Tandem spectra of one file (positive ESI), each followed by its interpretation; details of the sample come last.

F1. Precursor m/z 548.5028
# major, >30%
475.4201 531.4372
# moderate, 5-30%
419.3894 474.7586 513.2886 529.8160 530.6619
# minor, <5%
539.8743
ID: The ion is C35H66NO3+. A better scan would help confirm this. Some main peaks are unassigned, so the spectrum may be mixed. tR 1408 s.

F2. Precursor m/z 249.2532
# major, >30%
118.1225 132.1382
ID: Small ions: 132.1382 C7H18NO+, 118.1225 C6H16NO+. tR 1680 s.

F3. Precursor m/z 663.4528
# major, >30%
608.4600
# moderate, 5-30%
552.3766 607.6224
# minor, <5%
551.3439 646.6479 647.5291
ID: Best ion formula, uncertain: C42H64O4P+. A better scan would help confirm this. Some main peaks are unassigned, so the spectrum may be mixed. tR 1617 s.

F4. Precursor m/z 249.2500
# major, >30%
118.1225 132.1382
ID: Unassigned. tR 1667 s.

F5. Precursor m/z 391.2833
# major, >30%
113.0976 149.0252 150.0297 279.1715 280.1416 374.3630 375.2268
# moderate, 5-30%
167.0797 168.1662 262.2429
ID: The ion is C24H39O4+. A better scan would help confirm this. Some main peaks are unassigned, so the spectrum may be mixed. tR 1582 s.

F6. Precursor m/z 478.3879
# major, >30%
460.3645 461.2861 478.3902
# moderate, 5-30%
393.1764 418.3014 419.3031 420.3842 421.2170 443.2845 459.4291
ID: Best ion formula, uncertain: C29H52NO4+. A better scan would help confirm this. tR 1752 s.

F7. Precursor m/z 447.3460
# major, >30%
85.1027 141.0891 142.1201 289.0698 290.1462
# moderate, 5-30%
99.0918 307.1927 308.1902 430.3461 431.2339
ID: Best ion formula, uncertain: C28H47O4+. A better scan would help confirm this. Some main peaks are unassigned, so the spectrum may be mixed. tR 1543 s.

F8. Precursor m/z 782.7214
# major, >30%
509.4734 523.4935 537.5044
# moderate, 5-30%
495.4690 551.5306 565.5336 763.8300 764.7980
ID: The ion is C48H96NO6+. A better scan would help confirm this. tR 1649 s.

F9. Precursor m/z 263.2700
# major, >30%
132.1382 [C7H18NO+ (C7H17NO lost)]
# minor, <5%
104.9921
ID: Best ion formula, uncertain: C14H35N2O2+. Estimated probability 0.74. tR 1454 s.

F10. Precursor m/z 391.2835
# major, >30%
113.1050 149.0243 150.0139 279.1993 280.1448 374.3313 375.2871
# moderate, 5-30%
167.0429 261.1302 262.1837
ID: Best ion formula, uncertain: C24H39O4+. Some main peaks are unassigned, so the spectrum may be mixed. tR 1699 s.

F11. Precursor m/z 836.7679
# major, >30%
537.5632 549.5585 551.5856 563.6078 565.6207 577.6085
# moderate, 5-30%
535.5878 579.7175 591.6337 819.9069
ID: Best ion formula, uncertain: C52H102NO6+. A better scan would help confirm this. tR 1682 s.

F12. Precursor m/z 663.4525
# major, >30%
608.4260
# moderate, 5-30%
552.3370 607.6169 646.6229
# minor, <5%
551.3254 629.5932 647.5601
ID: The ion is C42H64O4P+. A better scan would help confirm this. tR 1405 s.

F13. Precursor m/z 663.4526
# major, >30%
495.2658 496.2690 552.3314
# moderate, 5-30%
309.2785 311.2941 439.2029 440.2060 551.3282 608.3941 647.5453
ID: [M+H]+ of C42H63O4P, probably Tris(2,4-di-tert-butylphenyl)phosphate, CC(C)(C)c1ccc(OP(=O)(Oc2ccc(C(C)(C)C)cc2C(C)(C)C)Oc2ccc(C(C)(C)C)cc2C(C)(C)C)c(C(C)(C)C)c1. tR 1433 s.

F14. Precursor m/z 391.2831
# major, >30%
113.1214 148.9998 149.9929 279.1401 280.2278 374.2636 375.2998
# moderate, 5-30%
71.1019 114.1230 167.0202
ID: Best ion formula, uncertain: C24H39O4+. A better scan would help confirm this. Some main peaks are unassigned, so the spectrum may be mixed. tR 1748 s.

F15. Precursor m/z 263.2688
# major, >30%
132.1382 [C7H18NO+ (C7H17NO lost)]
# minor, <5%
104.9921
ID: Best ion formula, uncertain: C14H35N2O2+. Estimated probability 0.74. tR 1546 s.

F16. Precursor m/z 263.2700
# major, >30%
132.1382 [C7H18NO+ (C7H17NO lost)]
ID: Best ion formula, uncertain: C14H35N2O2+. Estimated probability 0.74. tR 1587 s.

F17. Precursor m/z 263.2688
# major, >30%
132.1382 [C7H18NO+ (C7H17NO lost)]
# moderate, 5-30%
104.9920
ID: Best ion formula, uncertain: C14H35N2O2+. Estimated probability 0.74. tR 1797 s.

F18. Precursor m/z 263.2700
# major, >30%
132.1382 [C7H18NO+ (C7H17NO lost)]
# moderate, 5-30%
104.9921
ID: Best ion formula, uncertain: C14H35N2O2+. Estimated probability 0.74. tR 1768 s.

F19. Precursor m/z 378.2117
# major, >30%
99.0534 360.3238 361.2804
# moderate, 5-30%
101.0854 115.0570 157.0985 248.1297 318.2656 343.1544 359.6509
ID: Not annotated. tR 1382 s.

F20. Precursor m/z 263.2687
# major, >30%
132.1382 [C7H18NO+ (C7H17NO lost)]
# minor, <5%
104.9921
ID: Best ion formula, uncertain: C14H35N2O2+. Estimated probability 0.74. tR 1483 s.

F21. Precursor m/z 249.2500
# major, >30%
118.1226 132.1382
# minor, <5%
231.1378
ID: No confident match or formula. tR 1697 s.

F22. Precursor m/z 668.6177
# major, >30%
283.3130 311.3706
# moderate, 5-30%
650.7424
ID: Best ion formula, uncertain: C41H82NO5+. Some main peaks are unassigned, so the spectrum may be mixed. tR 1432 s.

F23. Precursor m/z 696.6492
# major, >30%
311.2945 [C20H39O2+]
# moderate, 5-30%
312.2978 696.6500 [C43H86NO5+ precursor]
ID: Best ion formula, uncertain: C43H86NO5+. Estimated probability 0.89. tR 1512 s.

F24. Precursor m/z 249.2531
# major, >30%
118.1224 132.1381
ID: Small ions: 132.1381 C7H18NO+, 118.1224 C6H16NO+. tR 1756 s.

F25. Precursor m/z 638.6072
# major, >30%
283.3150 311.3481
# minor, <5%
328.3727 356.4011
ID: Best ion formula, uncertain: C40H80NO4+. Some main peaks are unassigned, so the spectrum may be mixed. tR 1427 s.

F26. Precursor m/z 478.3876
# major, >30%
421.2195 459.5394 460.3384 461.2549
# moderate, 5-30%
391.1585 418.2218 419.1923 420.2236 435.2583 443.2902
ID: Best ion formula, uncertain: C29H52NO4+. A better scan would help confirm this. tR 1724 s.

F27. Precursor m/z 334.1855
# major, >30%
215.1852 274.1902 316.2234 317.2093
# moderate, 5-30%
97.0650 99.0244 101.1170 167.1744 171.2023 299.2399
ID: Small ions: 97.0650 C6H9O+. tR 1482 s.

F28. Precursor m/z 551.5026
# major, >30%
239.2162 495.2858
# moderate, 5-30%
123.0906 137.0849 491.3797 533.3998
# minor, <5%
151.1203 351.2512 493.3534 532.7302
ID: The ion is C35H67O4+. A better scan would help confirm this. tR 1395 s.

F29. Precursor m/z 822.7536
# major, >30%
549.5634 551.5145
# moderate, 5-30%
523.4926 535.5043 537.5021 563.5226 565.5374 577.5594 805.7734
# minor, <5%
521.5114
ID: Best ion formula, uncertain: C51H100NO6+. A better scan would help confirm this. tR 1667 s.

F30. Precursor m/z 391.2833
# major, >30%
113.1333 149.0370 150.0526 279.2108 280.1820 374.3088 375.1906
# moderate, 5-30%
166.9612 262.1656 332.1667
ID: Best ion formula, uncertain: C24H39O4+. A better scan would help confirm this. Some main peaks are unassigned, so the spectrum may be mixed. tR 1794 s.

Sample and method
MS platform: LTQ Velos ETD
Method: LC-MS/MS lipidomics, positive mode
Run type: blank
Title: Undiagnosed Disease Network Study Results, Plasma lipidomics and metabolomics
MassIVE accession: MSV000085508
